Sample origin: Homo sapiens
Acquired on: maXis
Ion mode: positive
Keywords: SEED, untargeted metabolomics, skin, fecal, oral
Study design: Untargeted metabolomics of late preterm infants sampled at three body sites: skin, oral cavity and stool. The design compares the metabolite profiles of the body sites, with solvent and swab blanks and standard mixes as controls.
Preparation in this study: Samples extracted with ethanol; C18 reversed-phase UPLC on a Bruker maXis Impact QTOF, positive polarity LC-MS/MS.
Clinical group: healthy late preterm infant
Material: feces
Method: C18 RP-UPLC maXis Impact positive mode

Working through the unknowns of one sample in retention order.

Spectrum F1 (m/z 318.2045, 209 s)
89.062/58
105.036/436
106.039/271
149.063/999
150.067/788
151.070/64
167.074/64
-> The ion is C19H28NO3+. This scan alone may not settle the call. Some main peaks are unassigned, so the spectrum may be mixed.

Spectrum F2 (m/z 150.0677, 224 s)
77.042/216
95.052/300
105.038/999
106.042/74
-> Ion formula probably C7H8N3O+. This scan alone may not settle the call. Some main peaks are unassigned, so the spectrum may be mixed.

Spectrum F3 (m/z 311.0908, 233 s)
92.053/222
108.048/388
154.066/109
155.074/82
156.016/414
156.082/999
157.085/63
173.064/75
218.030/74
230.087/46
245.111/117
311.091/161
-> No confident formula. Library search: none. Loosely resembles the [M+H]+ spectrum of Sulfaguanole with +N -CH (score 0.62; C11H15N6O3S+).

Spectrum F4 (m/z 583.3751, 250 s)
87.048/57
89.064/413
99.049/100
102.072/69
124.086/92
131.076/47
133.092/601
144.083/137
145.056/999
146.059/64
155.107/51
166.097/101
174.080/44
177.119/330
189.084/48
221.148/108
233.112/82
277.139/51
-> Ion formula probably C34H51N2O6+. Another ion of the same compound would help confirm this. Some main peaks are unassigned, so the spectrum may be mixed.

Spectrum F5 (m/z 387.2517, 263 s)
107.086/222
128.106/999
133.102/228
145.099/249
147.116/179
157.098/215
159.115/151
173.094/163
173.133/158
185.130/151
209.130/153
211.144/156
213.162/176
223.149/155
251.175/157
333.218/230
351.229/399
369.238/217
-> Ion C24H35O4+, likely [M+H]+ of C24H34O4; structure open. Some main peaks are unassigned, so the spectrum may be mixed.

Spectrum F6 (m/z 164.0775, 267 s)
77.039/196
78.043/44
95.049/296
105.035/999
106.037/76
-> The ion is C10H11O2+. The selected precursor is its M+1 isotope peak. Estimated probability 0.95.

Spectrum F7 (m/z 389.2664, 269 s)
133.101/109 [C10H13+]
145.101/171 [C11H13+]
147.115/180 [C11H15+]
157.099/168
159.114/250
175.109/141
197.130/205
199.146/123
211.145/220
225.162/114 [C17H21+]
252.185/129
317.221/169
335.235/391 [C24H31O+ (loss of 3 H2O)]
353.244/999 [C24H33O2+ (loss of 2 H2O)]
354.248/219
371.255/301 [C24H35O3+ (loss of H2O)]
386.325/158
387.326/171
-> The ion is C24H37O4+. Likely class: Steroids and steroid derivatives. This scan alone may not settle the call. Estimated probability 0.92.

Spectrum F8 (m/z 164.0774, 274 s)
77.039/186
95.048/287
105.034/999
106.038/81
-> Ion C10H11O2+, likely [M+H]+ of C10H10O2; structure open. The selected precursor is its M+1 isotope peak. Estimated probability 0.83.

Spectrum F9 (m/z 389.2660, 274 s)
119.085/338 [C9H11+]
145.100/283 [C11H13+]
157.100/247 [C12H13+]
159.115/359
171.116/281 [C13H15+]
185.132/291 [C14H17+]
187.147/208 [C14H19+]
197.132/244 [C15H17+]
199.145/246
211.147/496 [C16H19+]
225.163/278 [C17H21+]
229.157/256 [C16H21O+]
247.165/517
261.182/235
311.198/225 [C21H27O2+ (loss of C3H10O2)]
335.235/309 [C24H31O+ (loss of 3 H2O)]
353.245/999 [C24H33O2+ (loss of 2 H2O)]
371.256/661 [C24H35O3+ (loss of H2O)]
-> [M+H-2H2O]+ of C24H40O6; probably CC(CCC(=O)O)C1CCC2C3C(O)C(O)C4CC(O)CCC4(C)C3CC(O)C12C or a near isomer. Estimated probability 0.81.
Structure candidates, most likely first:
3beta,7alpha,12alpha-Trihydroxychol-5-en-24-oic Acid, CC(CCC(=O)O)C1CCC2C3C(O)C=C4CC(O)CCC4(C)C3CC(O)C12C as [M+H-H2O]+: 0.11
CC(CCC(=O)O)C1CCC2C3C(O)C(O)C4CC(O)CCC4(C)C3CC(O)C12C as [M+H-2H2O]+: 0.05
CC(CCC(=O)O)C1CCC2C3C(=O)C(O)C4CC(O)CCC4(C)C3CCC12C as [M+H-H2O]+: 0.04
not listed: 0.80

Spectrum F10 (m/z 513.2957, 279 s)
85.028/286 [C4H5O2+]
119.085/70 [C9H11+]
130.085/194 [C6H12NO2+]
133.100/92 [C10H13+]
144.101/175 [C7H14NO2+]
145.101/67
147.116/58 [C11H15+]
159.117/64 [C12H15+]
183.064/62
189.162/111
203.178/66 [C15H23+]
243.145/55
253.194/110
274.109/63
333.204/190
351.161/63
395.291/83
513.296/999 [C26H45N2O6S+ (precursor)]
-> Ion formula probably C26H45N2O6S+. Estimated probability 0.56.
Structure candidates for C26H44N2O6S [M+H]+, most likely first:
CCCCCCCC=CC=CC=CC(CC(=O)OC(CC(=O)[O-])C[N+](C)(C)C)SCC(N)C(=O)O (in silico): 0.15
not listed: 0.85

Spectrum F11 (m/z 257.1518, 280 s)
79.055/178 [C6H7+]
85.028/999 [C4H5O2+]
91.054/222 [C7H7+]
93.069/135 [C7H9+]
95.048/107 [C6H7O+]
103.038/125
105.033/640 [C7H5O+]
105.069/468 [C8H9+]
107.048/175 [C7H7O+]
119.085/251 [C9H11+]
129.077/107
133.064/136 [C9H9O+]
133.099/135
144.101/479
162.111/859
163.074/292 [C10H11O2+ (loss of C7H10)]
165.090/157 [C10H13O2+ (loss of C7H8)]
215.021/124
-> The ion is C17H21O2+. This scan alone may not settle the call. Estimated probability 0.95.

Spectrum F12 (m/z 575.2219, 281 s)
259.092/50 [C13H16NaO4+]
261.107/579 [C13H18NaO4+]
262.110/93
337.102/999 [C18H18NaO5+]
338.105/189
365.133/44 [C20H22NaO5+]
-> Ion formula probably C31H36NaO9+. Estimated probability 0.60.

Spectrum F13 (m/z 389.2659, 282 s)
119.085/192 [C9H11+]
133.100/225 [C10H13+]
145.100/360 [C11H13+]
157.100/314 [C12H13+]
159.115/259 [C12H15+]
183.115/201 [C14H15+]
185.131/257 [C14H17+]
197.132/237 [C15H17+]
199.146/191 [C15H19+]
211.146/426 [C16H19+]
225.162/223 [C17H21+]
229.157/235 [C16H21O+]
245.151/198
247.168/241 [C16H23O2+]
335.234/279 [C24H31O+ (loss of 3 H2O)]
353.245/999 [C24H33O2+ (loss of 2 H2O)]
354.247/208
371.256/507 [C24H35O3+ (loss of H2O)]
-> [M+H-2H2O]+ of C24H40O6; probably CC(CCC(=O)O)C1CCC2C3C(O)C(O)C4CC(O)CCC4(C)C3CC(O)C12C or a near isomer. Likely class: Steroids and steroid derivatives. Estimated probability 0.83.
Structure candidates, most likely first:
3beta,7alpha,12alpha-Trihydroxychol-5-en-24-oic Acid, CC(CCC(=O)O)C1CCC2C3C(O)C=C4CC(O)CCC4(C)C3CC(O)C12C as [M+H-H2O]+: 0.11
CC(CCC(=O)O)C1CCC2C3C(O)C(O)C4CC(O)CCC4(C)C3CC(O)C12C as [M+H-2H2O]+: 0.05
CC(CCC(=O)O)C1CCC2C3C(=O)C(O)C4CC(O)CCC4(C)C3CCC12C as [M+H-H2O]+: 0.04
not listed: 0.80

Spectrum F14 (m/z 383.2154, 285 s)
70.065/95 [C4H8N+]
95.084/81 [C7H11+]
105.068/90 [C3H9N2O2+]
107.086/61 [C8H11+]
109.101/269 [C8H13+]
114.053/61
116.070/999 [C5H10NO2+]
133.100/90 [C10H13+]
147.117/114 [C11H15+]
165.125/72 [C6H17N2O3+]
166.087/119 [C9H12NO2+]
168.104/66 [C9H14NO2+]
173.090/259
180.099/164
193.121/146 [C12H17O2+]
222.146/383
229.108/117 [C11H17O5+]
250.141/82
-> Ion C19H31N2O6+, likely [M+H]+ of C19H30N2O6; structure open. Likely class: Carboxylic acids and derivatives. Estimated probability 0.87.

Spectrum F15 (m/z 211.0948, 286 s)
95.048/114 [C6H7O+]
105.033/999 [C7H5O+ benzoyl]
106.038/51
149.058/386 [C9H9O2+ (loss of C2H6O2)]
150.063/58
-> Likely 2-(2-Hydroxyethoxy)ethyl benzoate, O=C(OCCOCCO)c1ccccc1 (C11H14O4, [M+H]+). Estimated probability 0.75.
Structure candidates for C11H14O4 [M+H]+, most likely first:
2-(2-Hydroxyethoxy)ethyl benzoate, O=C(OCCOCCO)c1ccccc1: 0.75
not listed: 0.25

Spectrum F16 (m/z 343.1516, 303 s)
105.033/999 [C7H5O+]
106.037/184
149.058/132 [C9H9O2+]
163.047/45
163.074/914 [C10H11O2+]
164.078/55
-> [M+H]+ of C20H22O5; best candidate, uncertain: Di(propylene glycol) dibenzoate, CC(COCC(C)OC(=O)c1ccccc1)OC(=O)c1ccccc1. Likely class: Benzene and substituted derivatives. Estimated probability 0.60.
Structure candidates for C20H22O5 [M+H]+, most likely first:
Di(propylene glycol) dibenzoate, CC(COCC(C)OC(=O)c1ccccc1)OC(=O)c1ccccc1: 0.60
2-(2-benzoyloxypropoxy)propyl benzoate, CC(COC(=O)c1ccccc1)OCC(C)OC(=O)c1ccccc1: 0.11
3-(3-benzoyloxypropoxy)propyl benzoate, O=C(OCCCOCCCOC(=O)c1ccccc1)c1ccccc1: 0.10
2-(1-benzoyloxypropan-2-yloxy)propyl benzoate, CC(COC(=O)c1ccccc1)OC(C)COC(=O)c1ccccc1: 0.09
not listed: 0.10

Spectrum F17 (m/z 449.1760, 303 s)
97.101/29 [C7H13+]
131.085/35 [C10H11+]
145.102/26 [C11H13+]
149.061/29 [C9H9O2+]
159.115/35
171.118/30 [C13H15+]
185.129/24
197.009/26 [C8H5O6+]
213.164/58
233.077/46 [C11H14NaO4+]
255.210/32
333.092/253 [C15H18NaO7+]
334.091/59
402.206/25
429.294/29
446.238/26
447.271/28
449.176/999 [C21H30NaO9+ (precursor)]
-> Ion formula probably C21H30NaO9+. This scan alone may not settle the call. Estimated probability 0.71.

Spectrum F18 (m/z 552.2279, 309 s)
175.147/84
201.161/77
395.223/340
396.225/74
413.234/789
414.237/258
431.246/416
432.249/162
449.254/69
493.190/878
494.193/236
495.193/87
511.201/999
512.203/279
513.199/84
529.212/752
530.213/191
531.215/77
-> Candidate ion formulas, none certain: C27H38NO9S+ (score 0.09, explains 81%). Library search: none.

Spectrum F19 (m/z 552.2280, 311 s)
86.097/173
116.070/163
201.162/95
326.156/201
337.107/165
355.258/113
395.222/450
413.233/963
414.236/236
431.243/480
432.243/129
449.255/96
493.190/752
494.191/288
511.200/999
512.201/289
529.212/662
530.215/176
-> By mass alone: 116.070 C5H10NO2+, 86.097 C5H12N+. No confident formula. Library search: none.

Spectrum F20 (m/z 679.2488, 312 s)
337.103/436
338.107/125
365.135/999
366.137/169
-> Candidate ion formulas, none certain: C29H43O18+ (score 0.23, explains 97%). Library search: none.

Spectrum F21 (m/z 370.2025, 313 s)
91.054/406 [C7H7+]
93.070/274 [C7H9+]
105.069/679 [C8H9+]
107.085/275 [C8H11+]
119.084/917 [C9H11+]
121.101/218 [C9H13+]
132.011/999 [C4H6NO2S+]
133.100/636 [C10H13+]
147.116/381 [C11H15+]
159.117/248 [C12H15+]
161.134/274 [C12H17+]
189.163/604 [C14H21+]
213.163/237 [C16H21+]
254.201/277
264.177/337
310.182/750 [C17H28NO2S+ (loss of C2H4O2)]
324.198/531 [C18H30NO2S+ (loss of CH2O2)]
355.261/858
-> Ion formula probably C19H32NO4S+. Estimated probability 0.61.

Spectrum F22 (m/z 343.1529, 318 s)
95.086/45 [C7H11+]
105.033/999 [C7H5O+]
106.036/57
149.060/40 [C9H9O2+]
163.074/901 [C10H11O2+]
164.078/130
-> [M+H]+ of C20H22O5; best candidate, uncertain: Di(propylene glycol) dibenzoate, CC(COCC(C)OC(=O)c1ccccc1)OC(=O)c1ccccc1. Likely class: Benzene and substituted derivatives. Estimated probability 0.60.
Structure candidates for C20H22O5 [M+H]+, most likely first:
Di(propylene glycol) dibenzoate, CC(COCC(C)OC(=O)c1ccccc1)OC(=O)c1ccccc1: 0.60
2-(2-benzoyloxypropoxy)propyl benzoate, CC(COC(=O)c1ccccc1)OCC(C)OC(=O)c1ccccc1: 0.11
3-(3-benzoyloxypropoxy)propyl benzoate, O=C(OCCCOCCCOC(=O)c1ccccc1)c1ccccc1: 0.10
2-(1-benzoyloxypropan-2-yloxy)propyl benzoate, CC(COC(=O)c1ccccc1)OC(C)COC(=O)c1ccccc1: 0.09
not listed: 0.10

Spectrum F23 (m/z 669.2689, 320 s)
163.076/58 [C10H11O2+]
169.102/80 [C13H13+]
185.132/48
227.141/283
287.157/51
337.104/81
340.175/96
369.164/48 [C20H26NaO5+]
429.179/94
453.255/45
489.208/161 [C24H34NaO9+]
549.228/260
550.235/95
609.250/600 [C28H42NaO13+ (loss of C2H4O2)]
610.255/248
611.253/77
622.027/45
669.270/999 [C30H46NaO15+ (precursor)]
-> Ion formula probably C30H46NaO15+. This scan alone may not settle the call. Estimated probability 0.70.

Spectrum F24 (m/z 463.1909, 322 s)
93.070/19 [C7H9+]
95.086/22 [C7H11+]
121.098/21
126.018/22
133.101/22 [C10H13+]
145.100/22
147.115/28
149.131/19
215.139/17 [C13H20NaO+]
233.077/35 [C11H14NaO4+]
347.107/197 [C16H20NaO7+]
348.111/43
460.352/16
461.264/22
461.302/20
463.192/999 [C22H32NaO9+ (precursor)]
-> Ion formula probably C22H32NaO9+. This scan alone may not settle the call. Estimated probability 0.76.

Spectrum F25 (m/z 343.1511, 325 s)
105.033/813 [C7H5O+]
106.036/62
163.074/999 [C10H11O2+]
164.076/103
-> [M+H]+ of C20H22O5; best candidate, uncertain: Di(propylene glycol) dibenzoate, CC(COCC(C)OC(=O)c1ccccc1)OC(=O)c1ccccc1. Likely class: Benzene and substituted derivatives. Estimated probability 0.61.
Structure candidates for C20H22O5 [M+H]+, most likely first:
Di(propylene glycol) dibenzoate, CC(COCC(C)OC(=O)c1ccccc1)OC(=O)c1ccccc1: 0.61
2-(2-benzoyloxypropoxy)propyl benzoate, CC(COC(=O)c1ccccc1)OCC(C)OC(=O)c1ccccc1: 0.11
3-(3-benzoyloxypropoxy)propyl benzoate, O=C(OCCCOCCCOC(=O)c1ccccc1)c1ccccc1: 0.10
2-(1-benzoyloxypropan-2-yloxy)propyl benzoate, CC(COC(=O)c1ccccc1)OC(C)COC(=O)c1ccccc1: 0.09
not listed: 0.09
